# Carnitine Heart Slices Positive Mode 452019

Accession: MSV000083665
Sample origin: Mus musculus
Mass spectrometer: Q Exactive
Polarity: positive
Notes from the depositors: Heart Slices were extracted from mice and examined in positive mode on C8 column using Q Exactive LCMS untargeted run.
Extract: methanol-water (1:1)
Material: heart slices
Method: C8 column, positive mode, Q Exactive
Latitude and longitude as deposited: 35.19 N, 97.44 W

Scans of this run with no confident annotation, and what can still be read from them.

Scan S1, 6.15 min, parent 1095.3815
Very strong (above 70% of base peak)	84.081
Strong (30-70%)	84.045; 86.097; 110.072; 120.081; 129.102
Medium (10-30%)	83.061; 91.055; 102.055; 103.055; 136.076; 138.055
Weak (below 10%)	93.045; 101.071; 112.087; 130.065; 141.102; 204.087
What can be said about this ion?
By mass alone: 138.055 C7H8NO2+, 120.081 C8H10N+, 112.087 C5H10N3+, 110.072 C5H8N3+, 103.055 C8H7+, 102.055 C4H8NO2+, 101.071 C4H9N2O+, 91.055 C7H7+, 86.097 C5H12N+, 84.081 C5H10N+, 84.045 C4H6NO+, 83.061 C4H7N2+.

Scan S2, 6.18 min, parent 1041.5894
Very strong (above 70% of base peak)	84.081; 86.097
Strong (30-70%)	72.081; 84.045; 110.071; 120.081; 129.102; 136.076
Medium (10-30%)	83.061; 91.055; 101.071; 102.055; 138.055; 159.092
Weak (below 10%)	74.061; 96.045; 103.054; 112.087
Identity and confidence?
By mass alone: 159.092 C10H11N2+, 138.055 C7H8NO2+, 120.081 C8H10N+, 112.087 C5H10N3+, 110.071 C5H8N3+, 103.054 C8H7+, 102.055 C4H8NO2+, 101.071 C4H9N2O+, 96.045 C5H6NO+, 91.055 C7H7+, 86.097 C5H12N+, 84.081 C5H10N+, 84.045 C4H6NO+, 83.061 C4H7N2+, 74.061 C3H8NO+, 72.081 C4H10N+.

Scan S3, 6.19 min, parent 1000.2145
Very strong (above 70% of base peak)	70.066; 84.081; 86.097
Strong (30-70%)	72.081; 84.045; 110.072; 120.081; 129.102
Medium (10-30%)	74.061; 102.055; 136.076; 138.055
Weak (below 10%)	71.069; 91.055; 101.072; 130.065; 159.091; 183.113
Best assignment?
By mass alone: 159.091 C10H11N2+, 138.055 C7H8NO2+, 130.065 C9H8N+, 120.081 C8H10N+, 110.072 C5H8N3+, 102.055 C4H8NO2+, 101.072 C4H9N2O+, 91.055 C7H7+, 86.097 C5H12N+, 84.081 C5H10N+, 84.045 C4H6NO+, 74.061 C3H8NO+, 72.081 C4H10N+, 70.066 C4H8N+.
